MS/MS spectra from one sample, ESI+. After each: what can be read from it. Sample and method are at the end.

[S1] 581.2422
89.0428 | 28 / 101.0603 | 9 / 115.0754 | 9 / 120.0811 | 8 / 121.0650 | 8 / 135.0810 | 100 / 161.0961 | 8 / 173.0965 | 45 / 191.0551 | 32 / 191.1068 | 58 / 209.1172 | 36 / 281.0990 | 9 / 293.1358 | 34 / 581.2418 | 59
Fragments with one fitting formula: 120.0811 C8H10N+, 101.0603 C5H9O2+. tR 291 s.

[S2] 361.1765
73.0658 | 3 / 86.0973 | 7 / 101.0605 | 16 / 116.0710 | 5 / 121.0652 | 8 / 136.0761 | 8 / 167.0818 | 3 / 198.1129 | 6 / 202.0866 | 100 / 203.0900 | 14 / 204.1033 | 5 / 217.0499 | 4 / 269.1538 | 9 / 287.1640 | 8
Ion formula probably C19H25N2O5+. tR 291 s.
Annotated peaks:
- m/z 86.0973 C5H12N+
- m/z 101.0605 C5H9O2+
- m/z 116.0710 C5H10NO2+
- m/z 136.0761 C8H10NO+
- m/z 198.1129 C10H16NO3+
- m/z 202.0866 C12H12NO2+
- m/z 204.1033 C12H14NO2+
- m/z 217.0499 C12H9O4+
- m/z 269.1538 C18H21O2+ (CH4N2O3 lost)
- m/z 287.1640 C18H23O3+ (CH2N2O2 lost)

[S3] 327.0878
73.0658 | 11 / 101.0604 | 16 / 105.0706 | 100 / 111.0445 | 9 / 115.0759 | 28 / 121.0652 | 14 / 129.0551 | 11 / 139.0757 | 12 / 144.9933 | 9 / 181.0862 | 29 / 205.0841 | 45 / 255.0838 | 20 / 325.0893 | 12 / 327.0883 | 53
Fragments with one fitting formula: 129.0551 C6H9O3+, 115.0759 C6H11O2+, 111.0445 C6H7O2+, 105.0706 C8H9+, 101.0604 C5H9O2+, 73.0658 C4H9O+. tR 291 s.

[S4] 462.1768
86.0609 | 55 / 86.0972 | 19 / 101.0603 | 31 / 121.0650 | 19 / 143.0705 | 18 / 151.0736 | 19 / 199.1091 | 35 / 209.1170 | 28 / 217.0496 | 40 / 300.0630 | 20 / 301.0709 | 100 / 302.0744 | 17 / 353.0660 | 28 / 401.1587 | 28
Fragments with one fitting formula: 101.0603 C5H9O2+, 86.0972 C5H12N+, 86.0609 C4H8NO+. Often a marker: 86.0972 (leucine or isoleucine immonium); isomers are possible. tR 292 s.

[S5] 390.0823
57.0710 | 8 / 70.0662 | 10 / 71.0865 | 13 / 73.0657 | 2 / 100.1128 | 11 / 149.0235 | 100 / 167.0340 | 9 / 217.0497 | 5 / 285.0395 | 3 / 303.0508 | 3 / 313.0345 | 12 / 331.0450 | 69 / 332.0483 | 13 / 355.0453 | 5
Ion formula probably C18H16NO9+. This ion alone may not settle the call. tR 292 s.
Annotated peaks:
- m/z 57.0710 C4H9+
- m/z 149.0235 C8H5O3+
- m/z 167.0340 C8H7O4+
- m/z 217.0497 C12H9O4+
- m/z 313.0345 C16H9O7+ (C2H7NO2 lost)
- m/z 331.0450 C16H11O8+ (C2H5NO lost)
- m/z 355.0453 C18H11O8+ (H2O + NH3 lost)

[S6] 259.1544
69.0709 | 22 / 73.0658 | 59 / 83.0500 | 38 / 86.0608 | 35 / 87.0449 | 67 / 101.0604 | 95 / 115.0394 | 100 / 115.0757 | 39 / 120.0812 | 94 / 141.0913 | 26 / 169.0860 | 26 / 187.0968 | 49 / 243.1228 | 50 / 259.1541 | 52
Fragments with one fitting formula: 120.0812 C8H10N+, 115.0757 C6H11O2+, 115.0394 C5H7O3+, 101.0604 C5H9O2+, 87.0449 C4H7O2+, 86.0608 C4H8NO+, 83.0500 C5H7O+, 73.0658 C4H9O+, 69.0709 C5H9+. Often a marker: 120.0812 (phenylalanine immonium); isomers are possible. tR 292 s.

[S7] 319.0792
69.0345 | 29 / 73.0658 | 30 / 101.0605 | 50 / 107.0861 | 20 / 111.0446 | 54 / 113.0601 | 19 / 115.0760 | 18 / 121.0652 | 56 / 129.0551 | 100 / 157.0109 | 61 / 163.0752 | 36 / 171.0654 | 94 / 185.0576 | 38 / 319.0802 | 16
Fragments with one fitting formula: 129.0551 C6H9O3+, 115.0760 C6H11O2+, 113.0601 C6H9O2+, 111.0446 C6H7O2+, 107.0861 C8H11+, 101.0605 C5H9O2+, 73.0658 C4H9O+, 69.0345 C4H5O+. tR 292 s.

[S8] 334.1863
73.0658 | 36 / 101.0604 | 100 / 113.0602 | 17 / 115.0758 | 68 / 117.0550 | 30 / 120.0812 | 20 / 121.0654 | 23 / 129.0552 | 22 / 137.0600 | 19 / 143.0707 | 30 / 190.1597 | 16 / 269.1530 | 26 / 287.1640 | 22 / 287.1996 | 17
Ion formula probably C15H28NO7+. This scan alone may not settle the call. tR 292 s.
Annotated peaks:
- m/z 73.0658 C4H9O+
- m/z 101.0604 C5H9O2+
- m/z 113.0602 C6H9O2+
- m/z 115.0758 C6H11O2+
- m/z 117.0550 C5H9O3+
- m/z 129.0552 C6H9O3+
- m/z 137.0600 C8H9O2+
- m/z 143.0707 C7H11O3+
- m/z 190.1597 C13H20N+

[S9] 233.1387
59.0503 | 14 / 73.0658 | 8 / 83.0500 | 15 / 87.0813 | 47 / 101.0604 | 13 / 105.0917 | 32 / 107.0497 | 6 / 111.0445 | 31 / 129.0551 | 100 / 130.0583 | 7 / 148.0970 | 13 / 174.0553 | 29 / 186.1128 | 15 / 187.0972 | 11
Ion formula probably C11H21O5+. tR 292 s.
Annotated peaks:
- m/z 59.0503 C3H7O+
- m/z 73.0658 C4H9O+
- m/z 83.0500 C5H7O+
- m/z 87.0813 C5H11O+
- m/z 101.0604 C5H9O2+
- m/z 105.0917 C5H13O2+
- m/z 107.0497 C7H7O+
- m/z 111.0445 C6H7O2+
- m/z 129.0551 C6H9O3+
- m/z 187.0972 C9H15O4+ (C2H6O lost)

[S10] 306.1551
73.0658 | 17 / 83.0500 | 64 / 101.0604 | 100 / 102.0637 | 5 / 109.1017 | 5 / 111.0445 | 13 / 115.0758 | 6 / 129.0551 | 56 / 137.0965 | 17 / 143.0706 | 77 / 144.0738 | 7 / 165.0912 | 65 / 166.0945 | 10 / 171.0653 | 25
Ion formula probably C13H24NO7+. tR 293 s.
Annotated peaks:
- m/z 73.0658 C4H9O+
- m/z 83.0500 C5H7O+
- m/z 101.0604 C5H9O2+
- m/z 109.1017 C8H13+
- m/z 111.0445 C6H7O2+
- m/z 115.0758 C6H11O2+
- m/z 129.0551 C6H9O3+
- m/z 137.0965 C9H13O+
- m/z 143.0706 C7H11O3+
- m/z 165.0912 C10H13O2+
- m/z 171.0653 C8H11O4+

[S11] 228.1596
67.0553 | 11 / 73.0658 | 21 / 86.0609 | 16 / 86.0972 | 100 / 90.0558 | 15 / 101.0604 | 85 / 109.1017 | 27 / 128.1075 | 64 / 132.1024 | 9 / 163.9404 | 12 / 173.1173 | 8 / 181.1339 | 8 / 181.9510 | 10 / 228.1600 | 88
Ion formula probably C12H22NO3+. The call may need more than this one scan. tR 294 s.
Annotated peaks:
- m/z 67.0553 C5H7+
- m/z 73.0658 C4H9O+
- m/z 86.0609 C4H8NO+
- m/z 86.0972 C5H12N+
- m/z 90.0558 C3H8NO2+
- m/z 101.0604 C5H9O2+
- m/z 109.1017 C8H13+
- m/z 128.1075 C7H14NO+
- m/z 132.1024 C6H14NO2+ (C6H8O lost)
- m/z 173.1173 C9H17O3+ (C3H5N lost)
- m/z 228.1600 C12H22NO3+ precursor

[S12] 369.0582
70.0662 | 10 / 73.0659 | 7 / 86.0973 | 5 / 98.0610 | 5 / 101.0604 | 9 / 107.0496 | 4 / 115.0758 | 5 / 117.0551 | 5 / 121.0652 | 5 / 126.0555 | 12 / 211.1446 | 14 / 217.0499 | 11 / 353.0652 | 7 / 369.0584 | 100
Fragments with one fitting formula: 126.0555 C6H8NO2+, 117.0551 C5H9O3+, 115.0758 C6H11O2+, 107.0496 C7H7O+, 101.0604 C5H9O2+, 98.0610 C5H8NO+, 86.0973 C5H12N+, 73.0659 C4H9O+, 70.0662 C4H8N+. Often a marker: 86.0973 (leucine or isoleucine immonium), 70.0662 (proline immonium); isomers are possible. tR 294 s.

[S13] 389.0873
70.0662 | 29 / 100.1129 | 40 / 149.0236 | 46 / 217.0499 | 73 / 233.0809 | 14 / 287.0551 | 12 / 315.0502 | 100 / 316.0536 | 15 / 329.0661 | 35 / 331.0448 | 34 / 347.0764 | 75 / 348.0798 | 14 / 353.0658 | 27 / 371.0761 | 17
Losses from the precursor: C2H4O2 to 329.0661. Fragments with one fitting formula: 100.1129 C6H14N+, 70.0662 C4H8N+. Often a marker: 70.0662 (proline immonium); isomers are possible. tR 295 s.

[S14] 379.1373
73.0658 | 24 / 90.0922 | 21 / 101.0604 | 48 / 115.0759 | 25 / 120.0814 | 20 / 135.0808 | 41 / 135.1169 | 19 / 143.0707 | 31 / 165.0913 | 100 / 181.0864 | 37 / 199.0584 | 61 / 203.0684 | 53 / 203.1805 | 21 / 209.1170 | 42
Fragments with one fitting formula: 143.0707 C7H11O3+, 135.1169 C10H15+, 120.0814 C8H10N+, 115.0759 C6H11O2+, 101.0604 C5H9O2+, 90.0922 C4H12NO+, 73.0658 C4H9O+. Often a marker: 120.0814 (phenylalanine immonium); isomers are possible. tR 295 s.

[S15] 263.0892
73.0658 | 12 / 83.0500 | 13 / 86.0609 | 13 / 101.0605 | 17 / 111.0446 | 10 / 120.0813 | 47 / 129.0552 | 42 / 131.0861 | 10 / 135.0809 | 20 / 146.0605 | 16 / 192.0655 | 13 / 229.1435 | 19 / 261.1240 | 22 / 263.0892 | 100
Fragments with one fitting formula: 131.0861 C10H11+, 129.0552 C6H9O3+, 120.0813 C8H10N+, 111.0446 C6H7O2+, 101.0605 C5H9O2+, 86.0609 C4H8NO+, 83.0500 C5H7O+, 73.0658 C4H9O+. Often a marker: 120.0813 (phenylalanine immonium); isomers are possible. tR 295 s.

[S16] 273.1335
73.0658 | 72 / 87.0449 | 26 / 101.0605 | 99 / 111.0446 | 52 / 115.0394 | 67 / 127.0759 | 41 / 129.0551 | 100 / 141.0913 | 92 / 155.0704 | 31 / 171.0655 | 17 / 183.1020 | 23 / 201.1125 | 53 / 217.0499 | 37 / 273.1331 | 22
Ion formula probably C13H21O6+. This ion alone may not settle the call. tR 297 s.
Annotated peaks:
- m/z 73.0658 C4H9O+
- m/z 87.0449 C4H7O2+
- m/z 101.0605 C5H9O2+
- m/z 111.0446 C6H7O2+
- m/z 115.0394 C5H7O3+
- m/z 127.0759 C7H11O2+
- m/z 129.0551 C6H9O3+
- m/z 141.0913 C8H13O2+
- m/z 155.0704 C8H11O3+
- m/z 171.0655 C8H11O4+
- m/z 183.1020 C10H15O3+ (C3H6O3 lost)
- m/z 201.1125 C10H17O4+ (C3H4O2 lost)
- m/z 273.1331 C13H21O6+ precursor

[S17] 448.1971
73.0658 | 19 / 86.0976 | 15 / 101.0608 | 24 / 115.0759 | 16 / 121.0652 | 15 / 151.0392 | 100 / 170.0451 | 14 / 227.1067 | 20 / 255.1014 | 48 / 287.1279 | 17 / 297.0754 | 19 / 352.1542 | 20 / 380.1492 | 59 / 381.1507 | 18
Likely formula C23H29NO8 ([M+H]+, ion C23H30NO8+). This scan alone may not settle the call. tR 297 s.
Annotated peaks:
- m/z 73.0658 C4H9O+
- m/z 86.0976 C5H12N+
- m/z 101.0608 C5H9O2+
- m/z 115.0759 C6H11O2+
- m/z 151.0392 C8H7O3+
- m/z 170.0451 C7H8NO4+
- m/z 227.1067 C15H15O2+
- m/z 255.1014 C16H15O3+
- m/z 287.1279 C17H19O4+
- m/z 352.1542 C21H22NO4+ (C2H8O4 lost)
- m/z 380.1492 C22H22NO5+ (CH8O3 lost)

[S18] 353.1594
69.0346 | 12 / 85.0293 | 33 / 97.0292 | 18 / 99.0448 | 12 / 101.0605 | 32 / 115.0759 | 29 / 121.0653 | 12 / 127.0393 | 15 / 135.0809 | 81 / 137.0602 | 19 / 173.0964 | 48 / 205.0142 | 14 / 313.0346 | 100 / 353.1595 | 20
Ion formula probably C18H25O7+. tR 298 s.
Annotated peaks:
- m/z 69.0346 C4H5O+
- m/z 85.0293 C4H5O2+
- m/z 97.0292 C5H5O2+
- m/z 99.0448 C5H7O2+
- m/z 101.0605 C5H9O2+
- m/z 115.0759 C6H11O2+
- m/z 127.0393 C6H7O3+
- m/z 137.0602 C8H9O2+
- m/z 173.0964 C12H13O+
- m/z 353.1595 C18H25O7+ precursor

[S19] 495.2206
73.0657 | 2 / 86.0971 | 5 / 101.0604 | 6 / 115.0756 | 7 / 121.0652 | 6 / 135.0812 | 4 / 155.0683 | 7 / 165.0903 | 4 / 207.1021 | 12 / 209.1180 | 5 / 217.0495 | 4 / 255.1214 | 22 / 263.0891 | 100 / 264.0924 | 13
Fragments with one fitting formula: 101.0604 C5H9O2+, 86.0971 C5H12N+. tR 298 s.

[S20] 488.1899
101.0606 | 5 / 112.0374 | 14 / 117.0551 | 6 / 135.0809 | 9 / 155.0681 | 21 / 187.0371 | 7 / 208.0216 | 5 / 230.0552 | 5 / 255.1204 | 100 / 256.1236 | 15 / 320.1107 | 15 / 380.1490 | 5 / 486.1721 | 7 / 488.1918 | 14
Fragments with one fitting formula: 117.0551 C5H9O3+, 101.0606 C5H9O2+. Tentative formulas, best first: C23H31NNaO9+ (96% of fragment height). tR 299 s.

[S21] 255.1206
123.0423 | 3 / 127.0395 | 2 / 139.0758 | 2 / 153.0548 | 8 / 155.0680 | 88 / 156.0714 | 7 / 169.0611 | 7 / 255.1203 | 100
Ion formula probably C11H20NaO5+. This ion alone may not settle the call. tR 299 s.
Annotated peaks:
- m/z 153.0548 C8H9O3+
- m/z 155.0680 C6H12NaO3+
- m/z 255.1203 C11H20NaO5+ precursor

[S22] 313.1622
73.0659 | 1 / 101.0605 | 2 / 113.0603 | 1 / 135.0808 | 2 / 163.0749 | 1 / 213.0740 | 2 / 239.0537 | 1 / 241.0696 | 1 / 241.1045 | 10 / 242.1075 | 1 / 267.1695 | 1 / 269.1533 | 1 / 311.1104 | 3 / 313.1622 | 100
Likely formula C14H26O6 ([M+Na]+, ion C14H26NaO6+). This scan alone may not settle the call. tR 300 s.
Annotated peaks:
- m/z 73.0659 C4H9O+
- m/z 101.0605 C5H9O2+
- m/z 113.0603 C6H9O2+
- m/z 163.0749 C10H11O2+
- m/z 213.0740 C8H14NaO5+
- m/z 241.0696 C9H14NaO6+ (C5H12 lost)
- m/z 241.1045 C10H18NaO5+ (C4H8O lost)
- m/z 313.1622 C14H26NaO6+ precursor

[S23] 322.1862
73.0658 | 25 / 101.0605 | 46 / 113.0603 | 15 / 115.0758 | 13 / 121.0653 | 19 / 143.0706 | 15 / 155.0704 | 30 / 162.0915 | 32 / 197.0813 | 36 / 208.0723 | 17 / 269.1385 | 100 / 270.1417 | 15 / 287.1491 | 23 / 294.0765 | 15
Ion formula C14H28NO7+; adduct and structure open. This scan alone may not settle the call. tR 300 s.
Annotated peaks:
- m/z 73.0658 C4H9O+
- m/z 101.0605 C5H9O2+
- m/z 113.0603 C6H9O2+
- m/z 115.0758 C6H11O2+
- m/z 143.0706 C7H11O3+
- m/z 155.0704 C8H11O3+
- m/z 162.0915 C10H12NO+
- m/z 269.1385 C14H21O5+ (2 H2O + NH3 lost)
- m/z 287.1491 C14H23O6+ (H2O + NH3 lost)

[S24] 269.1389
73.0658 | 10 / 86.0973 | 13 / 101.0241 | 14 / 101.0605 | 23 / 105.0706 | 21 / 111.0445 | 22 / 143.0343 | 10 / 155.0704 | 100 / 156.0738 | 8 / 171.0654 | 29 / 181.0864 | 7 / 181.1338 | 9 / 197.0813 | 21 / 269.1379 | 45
Fragments with one fitting formula: 111.0445 C6H7O2+, 105.0706 C8H9+, 101.0605 C5H9O2+, 101.0241 C4H5O3+, 86.0973 C5H12N+, 73.0658 C4H9O+. tR 300 s.

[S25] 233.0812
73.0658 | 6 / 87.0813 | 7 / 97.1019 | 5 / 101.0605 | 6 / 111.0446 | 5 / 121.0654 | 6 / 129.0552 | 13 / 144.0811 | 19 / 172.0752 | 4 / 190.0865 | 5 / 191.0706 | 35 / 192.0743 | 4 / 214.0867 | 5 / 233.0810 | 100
Ion formula probably C13H13O4+. tR 300 s.
Annotated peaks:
- m/z 101.0605 C5H9O2+
- m/z 111.0446 C6H7O2+
- m/z 129.0552 C6H9O3+
- m/z 191.0706 C11H11O3+ (C2H2O lost)
- m/z 233.0810 C13H13O4+ precursor

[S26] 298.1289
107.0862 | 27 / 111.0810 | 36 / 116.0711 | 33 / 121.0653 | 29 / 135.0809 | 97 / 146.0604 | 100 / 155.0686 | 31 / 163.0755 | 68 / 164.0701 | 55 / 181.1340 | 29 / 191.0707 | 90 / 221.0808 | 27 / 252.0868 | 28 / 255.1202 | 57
Tentative formulas, best first: C14H20NO6+ (75% of fragment height). If right, neutral C14H19NO6, [M+H]+. Assuming C14H20NO6+: peaks explained: 252.0868 C12H14NO5+, 221.0808 C12H13O4+, 191.0707 C11H11O3+, 163.0755 C10H11O2+, 146.0604 C9H8NO+, 116.0711 C5H10NO2+, 111.0810 C7H11O+, 107.0862 C8H11+. tR 301 s.

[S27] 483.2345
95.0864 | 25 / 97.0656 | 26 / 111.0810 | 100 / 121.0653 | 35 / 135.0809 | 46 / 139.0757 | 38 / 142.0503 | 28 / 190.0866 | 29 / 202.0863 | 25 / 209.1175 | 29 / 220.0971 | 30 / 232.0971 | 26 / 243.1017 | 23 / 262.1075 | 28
Fragments with one fitting formula: 142.0503 C6H8NO3+, 111.0810 C7H11O+, 97.0656 C6H9O+, 95.0864 C7H11+. Tentative formulas, best first: C23H35N2O9+ (100% of fragment height). tR 301 s.

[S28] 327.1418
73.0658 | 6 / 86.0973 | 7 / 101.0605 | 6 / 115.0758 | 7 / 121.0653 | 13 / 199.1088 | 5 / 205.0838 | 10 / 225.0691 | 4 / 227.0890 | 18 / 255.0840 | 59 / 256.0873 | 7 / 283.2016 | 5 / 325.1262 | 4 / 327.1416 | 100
Fragments with one fitting formula: 115.0758 C6H11O2+, 101.0605 C5H9O2+, 86.0973 C5H12N+, 73.0658 C4H9O+. tR 301 s.

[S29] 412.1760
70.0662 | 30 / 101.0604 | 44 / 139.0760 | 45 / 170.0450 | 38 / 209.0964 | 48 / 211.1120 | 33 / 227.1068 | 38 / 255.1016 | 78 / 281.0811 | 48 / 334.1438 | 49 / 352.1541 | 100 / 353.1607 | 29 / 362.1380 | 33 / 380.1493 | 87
Reads as metal adduct ion. tR 301 s.

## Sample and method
Sample origin: Fusarium fujikuroi
MS platform: Q Exactive
Sample: treatment: conditioned medium of R. solanacearum GMI1000 (ralsolamycin producer); medium: low-nitrogen ICI medium (6 mM NH4NO3); material: culture extract
Dataset: Fusarium
MassIVE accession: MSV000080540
